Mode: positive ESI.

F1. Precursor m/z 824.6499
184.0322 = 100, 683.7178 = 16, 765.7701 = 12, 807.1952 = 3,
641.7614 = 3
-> Tentative composition C48H91NO7P+. It comes off at 60.6 min.

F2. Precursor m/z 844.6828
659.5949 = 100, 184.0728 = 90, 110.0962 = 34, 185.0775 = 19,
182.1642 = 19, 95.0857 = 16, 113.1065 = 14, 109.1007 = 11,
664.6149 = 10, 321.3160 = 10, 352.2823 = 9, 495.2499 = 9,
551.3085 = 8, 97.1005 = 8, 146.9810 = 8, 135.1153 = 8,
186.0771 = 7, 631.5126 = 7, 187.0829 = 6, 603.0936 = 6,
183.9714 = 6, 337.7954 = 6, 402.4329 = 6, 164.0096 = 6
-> By mass alone: 113.1065 C6H13N2+, 110.0962 C7H12N+, 95.0857 C7H11+. It comes off at 60.6 min.

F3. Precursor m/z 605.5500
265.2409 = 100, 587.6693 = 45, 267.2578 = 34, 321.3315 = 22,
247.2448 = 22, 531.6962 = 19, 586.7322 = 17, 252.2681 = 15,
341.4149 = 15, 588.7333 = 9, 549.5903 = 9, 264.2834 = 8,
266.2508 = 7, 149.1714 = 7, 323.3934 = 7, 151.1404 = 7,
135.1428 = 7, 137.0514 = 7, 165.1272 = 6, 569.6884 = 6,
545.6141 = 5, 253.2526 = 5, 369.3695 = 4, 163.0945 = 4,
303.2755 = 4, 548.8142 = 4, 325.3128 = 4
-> The ion is C39H73O4+. A better scan would help confirm this. It comes off at 60.8 min.

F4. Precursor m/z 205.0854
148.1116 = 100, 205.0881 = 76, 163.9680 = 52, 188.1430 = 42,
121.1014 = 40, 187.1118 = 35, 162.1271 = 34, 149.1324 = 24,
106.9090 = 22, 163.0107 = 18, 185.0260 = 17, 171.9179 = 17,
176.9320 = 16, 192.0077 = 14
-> Tentative composition C12H13O3+. A better scan would help confirm this. It comes off at 60.9 min.

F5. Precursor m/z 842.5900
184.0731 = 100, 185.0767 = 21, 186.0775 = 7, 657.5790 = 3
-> Ion C46H85NO10P+, likely [M+H]+ of C46H84NO10P; structure open. It comes off at 61.0 min.

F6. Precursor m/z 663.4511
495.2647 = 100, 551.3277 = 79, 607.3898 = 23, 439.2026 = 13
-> Precursor loses C4H8 to 607.3898. Assigned ions: 607.3898 C38H56O4P+, 551.3277 C34H48O4P+, 495.2647 C30H40O4P+, 439.2026 C26H32O4P+. [M+H]+ of C42H63O4P, probably Tris(2,4-di-tert-butylphenyl)phosphate, CC(C)(C)c1ccc(OP(=O)(Oc2ccc(C(C)(C)C)cc2C(C)(C)C)Oc2ccc(C(C)(C)C)cc2C(C)(C)C)c(C(C)(C)C)c1. It comes off at 61.0 min.
Structure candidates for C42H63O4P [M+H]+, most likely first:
  Tris(2,4-di-tert-butylphenyl)phosphate, CC(C)(C)c1ccc(OP(=O)(Oc2ccc(C(C)(C)C)cc2C(C)(C)C)Oc2ccc(C(C)(C)C)cc2C(C)(C)C)c(C(C)(C)C)c1 (80%)
  tris(3,5-ditert-butylphenyl) phosphate, CC(C)(C)c1cc(OP(=O)(Oc2cc(C(C)(C)C)cc(C(C)(C)C)c2)Oc2cc(C(C)(C)C)cc(C(C)(C)C)c2)cc(C(C)(C)C)c1 (4%)
  other (16%)

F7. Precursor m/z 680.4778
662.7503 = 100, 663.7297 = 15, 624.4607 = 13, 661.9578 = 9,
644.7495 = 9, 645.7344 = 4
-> Tentative composition C42H67NO4P+. This ion alone may not settle the call. Much of the strong signal is not assigned to this ion. It comes off at 61.0 min.

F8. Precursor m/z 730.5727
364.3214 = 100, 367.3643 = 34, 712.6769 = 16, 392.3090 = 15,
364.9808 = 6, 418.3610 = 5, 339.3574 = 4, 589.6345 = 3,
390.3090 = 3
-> The ion is C41H81NO7P+. A better scan would help confirm this. It comes off at 61.2 min.

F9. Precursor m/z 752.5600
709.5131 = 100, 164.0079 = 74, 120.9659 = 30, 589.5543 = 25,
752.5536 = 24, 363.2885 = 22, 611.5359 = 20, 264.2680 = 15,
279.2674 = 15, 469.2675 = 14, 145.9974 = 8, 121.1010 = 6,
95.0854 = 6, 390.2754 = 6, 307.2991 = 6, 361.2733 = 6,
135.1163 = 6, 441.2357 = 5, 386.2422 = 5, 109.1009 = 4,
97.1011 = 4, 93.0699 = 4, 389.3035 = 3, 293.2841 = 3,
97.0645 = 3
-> By mass alone: 135.1163 C10H15+, 121.1010 C9H13+, 95.0854 C7H11+. It comes off at 61.3 min.

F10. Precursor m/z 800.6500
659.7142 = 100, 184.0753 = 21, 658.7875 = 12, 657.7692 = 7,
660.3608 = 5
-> Tentative composition C46H91NO7P+. Much of the strong signal is not assigned to this ion. It comes off at 61.6 min.

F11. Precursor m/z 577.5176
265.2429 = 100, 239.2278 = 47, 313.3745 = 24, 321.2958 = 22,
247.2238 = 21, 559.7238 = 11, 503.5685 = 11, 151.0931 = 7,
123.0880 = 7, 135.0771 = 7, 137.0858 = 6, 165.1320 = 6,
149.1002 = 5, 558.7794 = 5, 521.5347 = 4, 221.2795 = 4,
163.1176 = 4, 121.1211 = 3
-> The ion is C37H69O4+. A better scan would help confirm this. Much of the strong signal is not assigned to this ion. It comes off at 62.3 min.

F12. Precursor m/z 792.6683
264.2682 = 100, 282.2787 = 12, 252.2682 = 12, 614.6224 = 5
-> Fragment formulas: 282.2787 C18H36NO+, 264.2682 C18H34N+. Probably HexCer 42:2;O2, C48H91NO8, as [M+H-H2O]+. It comes off at 62.3 min.

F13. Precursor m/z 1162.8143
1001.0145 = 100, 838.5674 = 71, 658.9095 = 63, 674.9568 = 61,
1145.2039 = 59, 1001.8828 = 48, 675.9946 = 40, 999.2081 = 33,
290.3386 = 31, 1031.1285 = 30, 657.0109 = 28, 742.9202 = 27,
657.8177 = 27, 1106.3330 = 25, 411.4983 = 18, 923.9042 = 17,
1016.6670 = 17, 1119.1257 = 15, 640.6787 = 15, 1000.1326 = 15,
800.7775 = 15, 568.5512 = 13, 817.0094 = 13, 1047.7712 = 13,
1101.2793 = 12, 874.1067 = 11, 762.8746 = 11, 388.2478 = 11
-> Tentative composition C62H116NO18+. This ion alone may not settle the call. It comes off at 62.3 min.

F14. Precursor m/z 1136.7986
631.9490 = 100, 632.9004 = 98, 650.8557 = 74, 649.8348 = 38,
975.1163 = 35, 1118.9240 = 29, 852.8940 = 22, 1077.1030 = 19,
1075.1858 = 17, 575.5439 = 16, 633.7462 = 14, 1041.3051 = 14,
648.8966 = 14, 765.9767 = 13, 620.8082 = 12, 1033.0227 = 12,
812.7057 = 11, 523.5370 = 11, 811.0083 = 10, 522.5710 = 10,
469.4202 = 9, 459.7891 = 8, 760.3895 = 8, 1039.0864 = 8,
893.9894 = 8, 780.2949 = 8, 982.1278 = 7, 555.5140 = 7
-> Tentative composition C60H114NO18+. This ion alone may not settle the call. Much of the strong signal is not assigned to this ion. It comes off at 62.4 min.

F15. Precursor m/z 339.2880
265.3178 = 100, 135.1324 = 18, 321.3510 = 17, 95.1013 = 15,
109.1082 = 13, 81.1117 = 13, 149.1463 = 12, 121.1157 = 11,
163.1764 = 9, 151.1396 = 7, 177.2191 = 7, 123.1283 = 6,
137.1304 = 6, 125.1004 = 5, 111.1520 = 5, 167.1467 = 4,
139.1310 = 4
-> The ion is C21H39O3+. A better scan would help confirm this. Much of the strong signal is not assigned to this ion. It comes off at 62.4 min.

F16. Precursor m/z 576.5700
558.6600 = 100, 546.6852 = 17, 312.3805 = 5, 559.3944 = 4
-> Reads as inorganic or metal-containing ion. It comes off at 62.5 min.

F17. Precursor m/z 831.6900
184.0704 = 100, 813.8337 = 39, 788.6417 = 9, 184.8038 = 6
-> Tentative composition C47H96N2O7P+. It comes off at 62.9 min.

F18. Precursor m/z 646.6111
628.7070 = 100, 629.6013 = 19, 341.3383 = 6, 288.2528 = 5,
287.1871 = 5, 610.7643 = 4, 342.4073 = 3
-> The ion is C42H80NO3+. A better scan would help confirm this. Much of the strong signal is not assigned to this ion. It comes off at 63.1 min.

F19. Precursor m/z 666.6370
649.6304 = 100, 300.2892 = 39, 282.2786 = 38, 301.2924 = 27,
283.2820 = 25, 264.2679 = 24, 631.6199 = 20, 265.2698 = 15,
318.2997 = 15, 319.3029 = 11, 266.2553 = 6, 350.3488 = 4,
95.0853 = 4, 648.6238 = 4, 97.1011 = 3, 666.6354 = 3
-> Main product ions: 300.2892 C18H38NO2+, 282.2786 C18H36NO+, 264.2679 C18H34N+. The ion is C42H84NO4+. It comes off at 63.4 min.

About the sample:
Species: Homo sapiens
Instrument: LTQ Orbitrap Velos
Extract: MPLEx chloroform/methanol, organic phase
Time: 0 h
Method: lipidomics, positive mode, LTQ Orbitrap Velos, HSS T3 column
Treatment: icMERS-CoV infection
Material: primary human airway epithelial cells
Study: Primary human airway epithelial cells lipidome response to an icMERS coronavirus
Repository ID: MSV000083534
